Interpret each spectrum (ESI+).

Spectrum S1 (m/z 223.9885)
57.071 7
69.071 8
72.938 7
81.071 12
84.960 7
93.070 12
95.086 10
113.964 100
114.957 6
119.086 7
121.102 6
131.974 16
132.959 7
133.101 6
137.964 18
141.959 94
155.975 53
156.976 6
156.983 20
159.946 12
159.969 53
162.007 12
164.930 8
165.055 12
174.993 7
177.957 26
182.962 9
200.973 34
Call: Likely inorganic or metal-containing ion. RT 4.0 min.

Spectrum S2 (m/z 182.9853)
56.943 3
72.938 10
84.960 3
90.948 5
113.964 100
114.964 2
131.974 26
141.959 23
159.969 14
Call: Likely inorganic or metal-containing ion. RT 4.0 min.

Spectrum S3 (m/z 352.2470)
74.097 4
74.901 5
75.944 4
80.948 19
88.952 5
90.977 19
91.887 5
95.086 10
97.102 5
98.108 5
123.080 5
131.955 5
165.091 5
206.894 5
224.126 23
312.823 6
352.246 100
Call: Small ions: 123.080 C8H11O+, 97.102 C7H13+, 95.086 C7H11+, 74.097 C4H12N+. No formula scored well. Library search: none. RT 4.0 min.

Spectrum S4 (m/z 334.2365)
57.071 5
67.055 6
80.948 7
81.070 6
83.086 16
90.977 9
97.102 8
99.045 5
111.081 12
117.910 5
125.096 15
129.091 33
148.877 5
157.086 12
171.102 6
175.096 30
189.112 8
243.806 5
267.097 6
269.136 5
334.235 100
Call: Tentative composition C18H33NNaO3+. A better scan would help confirm this. RT 4.1 min.
Peak formulas, by exact mass: m/z 57.071 C4H9+; m/z 67.055 C5H7+; m/z 81.070 C6H9+; m/z 83.086 C6H11+; m/z 97.102 C7H13+; m/z 99.045 C5H7O2+; m/z 111.081 C7H11O+; m/z 125.096 C8H13O+; m/z 129.091 C7H13O2+; m/z 157.086 C8H13O3+ (loss of C10H20NNa); m/z 171.102 C9H15O3+ (loss of C9H18NNa); m/z 334.235 C18H33NNaO3+ (precursor)
Candidates for C18H33NO3 [M+Na]+, with the chance of each: N-[(1S,2S)-2-hydroxycyclohexyl]-3-oxododecanamide, CCCCCCCCCC(=O)CC(=O)NC1CCCCC1O (0.09); something else (0.91)

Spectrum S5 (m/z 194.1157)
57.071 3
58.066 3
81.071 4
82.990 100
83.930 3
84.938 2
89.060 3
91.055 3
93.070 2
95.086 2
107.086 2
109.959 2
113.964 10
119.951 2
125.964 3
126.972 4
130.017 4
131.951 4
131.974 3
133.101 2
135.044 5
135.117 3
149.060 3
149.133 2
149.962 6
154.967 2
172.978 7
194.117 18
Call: Likely inorganic or metal-containing ion. A better scan would help confirm this. RT 4.2 min.

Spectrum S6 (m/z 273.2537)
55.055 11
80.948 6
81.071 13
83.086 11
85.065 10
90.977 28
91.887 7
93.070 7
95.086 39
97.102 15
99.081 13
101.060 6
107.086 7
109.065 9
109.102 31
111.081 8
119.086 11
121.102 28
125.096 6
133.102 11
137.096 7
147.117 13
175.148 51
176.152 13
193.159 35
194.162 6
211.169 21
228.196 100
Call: Precursor loses C2H7N to 228.196. Small ions: 109.102 C8H13+, 101.060 C5H9O2+, 99.081 C6H11O+, 97.102 C7H13+, 95.086 C7H11+, 85.065 C5H9O+, 83.086 C6H11+. Candidate ion formulas, none certain: C15H33N2O2+ 0.24. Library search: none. RT 4.0 min.

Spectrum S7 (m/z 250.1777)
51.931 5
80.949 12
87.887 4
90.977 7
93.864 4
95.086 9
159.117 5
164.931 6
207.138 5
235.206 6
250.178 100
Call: The ion is C13H25NNaO2+. Another ion of the same compound would help confirm this. RT 4.0 min.

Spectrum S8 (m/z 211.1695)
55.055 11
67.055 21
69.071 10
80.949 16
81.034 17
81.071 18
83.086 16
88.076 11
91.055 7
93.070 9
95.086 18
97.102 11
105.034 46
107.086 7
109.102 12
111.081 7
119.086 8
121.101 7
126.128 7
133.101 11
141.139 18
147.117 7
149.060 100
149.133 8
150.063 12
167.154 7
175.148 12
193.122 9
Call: Likely formula C13H22O2 ([M+H]+, ion C13H23O2+). RT 4.1 min.

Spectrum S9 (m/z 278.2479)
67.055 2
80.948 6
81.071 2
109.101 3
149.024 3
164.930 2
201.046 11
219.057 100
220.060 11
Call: Tentative composition C18H32NO+. A better scan would help confirm this. Much of the strong signal is not assigned to this ion. RT 4.2 min.

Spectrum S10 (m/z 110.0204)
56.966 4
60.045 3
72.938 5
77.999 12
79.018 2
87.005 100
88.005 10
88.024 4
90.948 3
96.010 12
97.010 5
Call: Likely magnesium adduct ion: MgC2H4N3O+. A better scan would help confirm this. RT 4.0 min.

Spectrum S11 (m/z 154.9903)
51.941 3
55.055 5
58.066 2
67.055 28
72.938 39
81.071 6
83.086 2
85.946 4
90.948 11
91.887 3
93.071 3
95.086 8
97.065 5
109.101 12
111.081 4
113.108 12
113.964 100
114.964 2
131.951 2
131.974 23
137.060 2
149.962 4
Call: Likely iron adduct ion: FeC4H7N2O+. RT 4.0 min.

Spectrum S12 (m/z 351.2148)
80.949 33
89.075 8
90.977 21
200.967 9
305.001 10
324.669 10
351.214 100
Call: The ion is C18H32NaO5+. Another ion of the same compound would help confirm this. RT 4.1 min.

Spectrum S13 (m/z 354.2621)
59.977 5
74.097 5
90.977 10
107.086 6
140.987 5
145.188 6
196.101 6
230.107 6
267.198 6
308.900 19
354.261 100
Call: The ion is C18H37NNaO4+. Another ion of the same compound would help confirm this. RT 3.9 min.

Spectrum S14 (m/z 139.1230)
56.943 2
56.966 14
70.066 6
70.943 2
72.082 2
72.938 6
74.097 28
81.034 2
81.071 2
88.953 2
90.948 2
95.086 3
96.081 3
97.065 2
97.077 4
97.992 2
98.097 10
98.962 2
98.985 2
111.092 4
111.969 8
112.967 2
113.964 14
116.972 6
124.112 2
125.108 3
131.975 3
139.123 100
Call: Tentative composition C8H15N2+. The call may need more than this one scan. RT 4.2 min.
Peak formulas, by exact mass: m/z 70.066 C4H8N+ (loss of C4H7N); m/z 72.082 C4H10N+ (loss of C4H5N); m/z 74.097 C4H12N+ (loss of C4H3N); m/z 81.071 C6H9+ (loss of C2H6N2); m/z 95.086 C7H11+ (loss of CH4N2); m/z 96.081 C6H10N+ (loss of C2H5N); m/z 97.077 C5H9N2+ (loss of C3H6); m/z 98.097 C6H12N+ (loss of C2H3N); m/z 111.092 C6H11N2+ (loss of C2H4); m/z 125.108 C7H13N2+ (loss of CH2); m/z 139.123 C8H15N2+ (precursor)

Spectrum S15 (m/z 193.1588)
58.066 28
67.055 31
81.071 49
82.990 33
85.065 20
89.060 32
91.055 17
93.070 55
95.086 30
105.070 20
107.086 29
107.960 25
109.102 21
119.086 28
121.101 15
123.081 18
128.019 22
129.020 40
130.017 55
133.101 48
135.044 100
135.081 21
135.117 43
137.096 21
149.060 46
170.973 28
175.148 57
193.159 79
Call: The ion is C13H21O+. Possibly formed in the source. RT 4.2 min.
Peak formulas, by exact mass: m/z 67.055 C5H7+ (loss of C8H14O); m/z 81.071 C6H9+ (loss of C7H12O); m/z 85.065 C5H9O+ (loss of C8H12); m/z 91.055 C7H7+ (loss of C6H14O); m/z 93.070 C7H9+ (loss of C6H12O); m/z 95.086 C7H11+ (loss of C6H10O); m/z 105.070 C8H9+ (loss of C5H12O); m/z 107.086 C8H11+ (loss of C5H10O); m/z 109.102 C8H13+ (loss of C5H8O); m/z 119.086 C9H11+ (loss of C4H10O); m/z 121.101 C9H13+ (loss of C4H8O); m/z 123.081 C8H11O+ (loss of C5H10); m/z 133.101 C10H13+ (loss of C3H8O); m/z 135.081 C9H11O+ (loss of C4H10); m/z 135.117 C10H15+ (loss of C3H6O); m/z 137.096 C9H13O+ (loss of C4H8); m/z 175.148 C13H19+ (loss of H2O); m/z 193.159 C13H21O+ (precursor)

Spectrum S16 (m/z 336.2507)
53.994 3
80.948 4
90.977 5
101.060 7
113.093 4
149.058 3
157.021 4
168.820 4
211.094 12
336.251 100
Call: The ion is C18H35NNaO3+. Another ion of the same compound would help confirm this. RT 4.1 min.

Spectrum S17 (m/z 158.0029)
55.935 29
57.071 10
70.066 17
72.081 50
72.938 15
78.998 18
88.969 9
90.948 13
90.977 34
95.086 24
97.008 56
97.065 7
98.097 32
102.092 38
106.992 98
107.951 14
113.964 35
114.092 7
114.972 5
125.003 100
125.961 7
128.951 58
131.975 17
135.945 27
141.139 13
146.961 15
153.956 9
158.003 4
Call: No formula scored well. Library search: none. RT 4.2 min.

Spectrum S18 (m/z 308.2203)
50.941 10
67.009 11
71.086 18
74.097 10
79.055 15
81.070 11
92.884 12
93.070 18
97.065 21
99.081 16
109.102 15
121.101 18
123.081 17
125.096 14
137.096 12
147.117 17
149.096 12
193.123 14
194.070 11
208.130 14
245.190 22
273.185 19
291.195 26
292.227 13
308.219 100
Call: Tentative composition C16H31NNaO3+. A better scan would help confirm this. RT 4.1 min.
Peak formulas, by exact mass: m/z 71.086 C5H11+; m/z 74.097 C4H12N+; m/z 79.055 C6H7+; m/z 81.070 C6H9+; m/z 93.070 C7H9+; m/z 97.065 C6H9O+; m/z 99.081 C6H11O+; m/z 109.102 C8H13+ (loss of C8H18NNaO3); m/z 121.101 C9H13+ (loss of C7H18NNaO3); m/z 123.081 C8H11O+ (loss of C8H20NNaO2); m/z 125.096 C8H13O+ (loss of C8H18NNaO2); m/z 137.096 C9H13O+ (loss of C7H18NNaO2); m/z 147.117 C11H15+ (loss of C5H16NNaO3); m/z 149.096 C10H13O+ (loss of C6H18NNaO2); m/z 208.130 C10H19NNaO2+ (loss of C6H12O); m/z 308.219 C16H31NNaO3+ (precursor)
Candidates for C16H31NO3 [M+Na]+, with the chance of each: Gly-C14:0, CCCCCCCCCCCCCC(=O)NCC(=O)O (0.13); something else (0.87)

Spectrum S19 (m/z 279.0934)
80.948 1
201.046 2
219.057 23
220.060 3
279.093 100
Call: Tentative composition C18H16OP+. RT 4.2 min.

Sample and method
Sample origin: Homo sapiens
Instrument: Q Exactive
Study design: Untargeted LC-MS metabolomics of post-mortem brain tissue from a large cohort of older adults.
Sample: material: brain tissue
Title: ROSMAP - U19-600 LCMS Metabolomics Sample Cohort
